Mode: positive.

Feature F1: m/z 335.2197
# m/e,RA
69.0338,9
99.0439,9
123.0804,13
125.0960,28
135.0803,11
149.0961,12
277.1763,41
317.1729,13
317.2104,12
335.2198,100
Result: Ion formula probably C18H32NaO4+. Another ion of the same compound would help confirm this. Estimated probability 0.86. Eluted at 4.1 min.
Fragment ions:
  69.0338 = C4H5O+
  99.0439 = C5H7O2+
  123.0804 = C8H11O+
  125.0960 = C8H13O+
  135.0803 = C9H11O+
  149.0961 = C10H13O+
  277.1763 = C15H26NaO3+
  335.2198 = C18H32NaO4+ (precursor)

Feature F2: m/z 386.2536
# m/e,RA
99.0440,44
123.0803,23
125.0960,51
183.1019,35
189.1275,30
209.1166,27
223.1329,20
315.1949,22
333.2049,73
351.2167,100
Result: Ion formula probably C20H36NO6+. Estimated probability 0.85. Eluted at 4.3 min.
Fragment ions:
  99.0440 = C5H7O2+
  123.0803 = C8H11O+
  125.0960 = C8H13O+
  183.1019 = C10H15O3+
  189.1275 = C13H17O+
  209.1166 = C12H17O3+
  223.1329 = C13H19O3+
  315.1949 = C20H27O3+
  333.2049 = C20H29O4+
  351.2167 = C20H31O5+

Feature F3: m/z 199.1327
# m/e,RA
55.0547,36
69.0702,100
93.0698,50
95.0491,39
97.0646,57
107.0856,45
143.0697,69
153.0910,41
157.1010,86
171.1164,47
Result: C11H19O3+; most likely C11H18O3 as [M+H]+. No structure assigned. Estimated probability 0.84. Eluted at 4.2 min.
Fragment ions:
  55.0547 = C4H7+
  69.0702 = C5H9+
  93.0698 = C7H9+
  95.0491 = C6H7O+
  97.0646 = C6H9O+
  107.0856 = C8H11+
  143.0697 = C7H11O3+
  153.0910 = C9H13O2+

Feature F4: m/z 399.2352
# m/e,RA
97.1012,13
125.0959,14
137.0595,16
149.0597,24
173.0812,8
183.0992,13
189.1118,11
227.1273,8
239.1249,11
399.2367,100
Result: Ion formula probably C19H36NaO7+. Estimated probability 0.63. Eluted at 4.2 min.
Fragment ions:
  97.1012 = C7H13+
  125.0959 = C8H13O+
  137.0595 = C8H9O2+
  149.0597 = C9H9O2+
  173.0812 = C8H13O4+
  183.0992 = C8H16NaO3+
  189.1118 = C9H17O4+
  227.1273 = C12H19O4+
  239.1249 = C11H20NaO4+
  399.2367 = C19H36NaO7+ (precursor)

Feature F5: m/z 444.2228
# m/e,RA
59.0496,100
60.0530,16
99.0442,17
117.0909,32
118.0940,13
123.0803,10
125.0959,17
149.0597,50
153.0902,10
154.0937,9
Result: Low-mass fragments fit 125.0959 C8H13O+, 123.0803 C8H11O+, 117.0909 C6H13O2+, 99.0442 C5H7O2+, 59.0496 C3H7O+. Eluted at 4.2 min.

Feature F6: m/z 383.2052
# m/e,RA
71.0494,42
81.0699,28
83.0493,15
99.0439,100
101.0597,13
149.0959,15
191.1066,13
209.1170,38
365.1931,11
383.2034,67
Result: Candidate ion formulas, none certain: C20H31O7+, score 0.80. Under C20H31O7+: fragment formulas: 209.1170 C12H17O3+, 191.1066 C12H15O2+, 149.0959 C10H13O+, 101.0597 C5H9O2+, 99.0439 C5H7O2+, 83.0493 C5H7O+, 81.0699 C6H9+, 71.0494 C4H7O+. Eluted at 4.1 min.

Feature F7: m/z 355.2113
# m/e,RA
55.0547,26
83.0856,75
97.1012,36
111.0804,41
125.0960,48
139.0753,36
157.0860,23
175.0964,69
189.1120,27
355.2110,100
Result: Ion formula probably C19H31O6+. Estimated probability 0.88. Eluted at 4.2 min.
Fragment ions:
  55.0547 = C4H7+
  83.0856 = C6H11+
  97.1012 = C7H13+
  111.0804 = C7H11O+
  125.0960 = C8H13O+
  139.0753 = C8H11O2+
  157.0860 = C8H13O3+
  175.0964 = C8H15O4+
  189.1120 = C9H17O4+
  355.2110 = C19H31O6+ (precursor)

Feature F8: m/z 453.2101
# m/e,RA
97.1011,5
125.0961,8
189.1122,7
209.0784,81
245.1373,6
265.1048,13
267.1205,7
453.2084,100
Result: C21H34NaO9+; most likely C21H34O9 as [M+Na]+. No structure assigned. Estimated probability 0.89. Eluted at 4.3 min.
Fragment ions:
  97.1011 = C7H13+
  125.0961 = C8H13O+
  189.1122 = C9H17O4+
  209.0784 = C9H14NaO4+
  245.1373 = C12H21O5+
  265.1048 = C12H18NaO5+
  267.1205 = C12H20NaO5+
  453.2084 = C21H34NaO9+ (precursor)

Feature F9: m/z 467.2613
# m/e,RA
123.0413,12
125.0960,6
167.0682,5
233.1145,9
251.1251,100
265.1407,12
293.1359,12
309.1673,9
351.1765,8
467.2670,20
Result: Ion formula probably C23H40NaO8+. Estimated probability 0.70. Eluted at 4.2 min.
Fragment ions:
  123.0413 = C5H8NaO2+
  125.0960 = C8H13O+
  167.0682 = C7H12NaO3+
  233.1145 = C12H18NaO3+
  251.1251 = C12H20NaO4+
  265.1407 = C13H22NaO4+
  293.1359 = C14H22NaO5+
  309.1673 = C15H26NaO5+
  351.1765 = C17H28NaO6+

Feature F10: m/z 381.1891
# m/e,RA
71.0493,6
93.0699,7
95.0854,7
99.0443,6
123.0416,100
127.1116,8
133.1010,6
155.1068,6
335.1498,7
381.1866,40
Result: Low-mass fragments fit 155.1068 C9H15O2+, 133.1010 C10H13+, 127.1116 C8H15O+, 99.0443 C5H7O2+, 95.0854 C7H11+, 93.0699 C7H9+, 71.0493 C4H7O+. Candidate ion formulas, none certain: C19H26N4NaO3+, score 0.14; C18H30NaO7+, score 0.11. Eluted at 4.3 min.

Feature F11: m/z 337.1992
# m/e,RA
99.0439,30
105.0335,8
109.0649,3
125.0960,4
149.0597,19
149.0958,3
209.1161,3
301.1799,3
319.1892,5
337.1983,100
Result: Neutral losses: H2O to 319.1892. Low-mass fragments fit 149.0958 C10H13O+, 125.0960 C8H13O+, 109.0649 C7H9O+, 99.0439 C5H7O2+. Eluted at 4.2 min.

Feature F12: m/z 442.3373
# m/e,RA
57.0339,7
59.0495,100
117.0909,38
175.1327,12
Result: Likely PPG (7), CC(O)COC(C)COC(C)COC(C)COC(C)COC(C)COC(C)CO (C21H44O8, [M+NH4]+). Likely class: Organooxygen compounds. Estimated probability 0.86. Eluted at 4.2 min.
Chance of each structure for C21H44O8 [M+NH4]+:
  PPG (7), CC(O)COC(C)COC(C)COC(C)COC(C)COC(C)COC(C)CO (86%)
  CC(O)COCC(C)OCC(C)OCC(C)OCC(C)OCC(C)OCC(C)O (3%)
  something else (11%)
Fragment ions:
  57.0339 = C3H5O+
  59.0495 = C3H7O+
  117.0909 = C6H13O2+
  175.1327 = C9H19O3+

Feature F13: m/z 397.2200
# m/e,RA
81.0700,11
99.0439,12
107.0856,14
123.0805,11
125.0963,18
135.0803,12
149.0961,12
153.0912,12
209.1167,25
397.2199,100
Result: Ion formula probably C21H33O7+. Another ion of the same compound would help confirm this. Estimated probability 0.64. Eluted at 4.3 min.
Fragment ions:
  81.0700 = C6H9+
  99.0439 = C5H7O2+
  107.0856 = C8H11+
  123.0805 = C8H11O+
  125.0963 = C8H13O+
  135.0803 = C9H11O+
  149.0961 = C10H13O+
  153.0912 = C9H13O2+
  209.1167 = C12H17O3+
  397.2199 = C21H33O7+ (precursor)

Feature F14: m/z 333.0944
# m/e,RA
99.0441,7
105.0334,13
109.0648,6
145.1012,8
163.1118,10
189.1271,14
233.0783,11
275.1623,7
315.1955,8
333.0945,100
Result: Low-mass fragments fit 163.1118 C11H15O+, 145.1012 C11H13+, 109.0648 C7H9O+, 99.0441 C5H7O2+. Candidate ion formulas, none certain: C15H18NaO7+, score 0.26. Eluted at 4.1 min.

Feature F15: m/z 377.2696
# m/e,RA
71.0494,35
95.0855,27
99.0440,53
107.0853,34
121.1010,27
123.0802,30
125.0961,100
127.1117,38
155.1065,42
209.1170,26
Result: Candidate ion formulas, none certain: C23H37O4+, score 0.82. Under C23H37O4+: main product ions: 209.1170 C12H17O3+, 155.1065 C9H15O2+, 127.1117 C8H15O+, 125.0961 C8H13O+, 123.0802 C8H11O+, 121.1010 C9H13+, 107.0853 C8H11+, 99.0440 C5H7O2+, 95.0855 C7H11+, 71.0494 C4H7O+. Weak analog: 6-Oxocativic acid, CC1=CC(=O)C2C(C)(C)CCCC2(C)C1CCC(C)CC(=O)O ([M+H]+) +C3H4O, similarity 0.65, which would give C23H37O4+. Eluted at 4.3 min.

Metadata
Instrument: Q Exactive
Study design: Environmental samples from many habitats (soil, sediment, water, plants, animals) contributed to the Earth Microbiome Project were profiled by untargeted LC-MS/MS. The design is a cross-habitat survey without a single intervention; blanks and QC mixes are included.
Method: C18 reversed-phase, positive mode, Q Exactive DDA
Run type: blank
Dataset: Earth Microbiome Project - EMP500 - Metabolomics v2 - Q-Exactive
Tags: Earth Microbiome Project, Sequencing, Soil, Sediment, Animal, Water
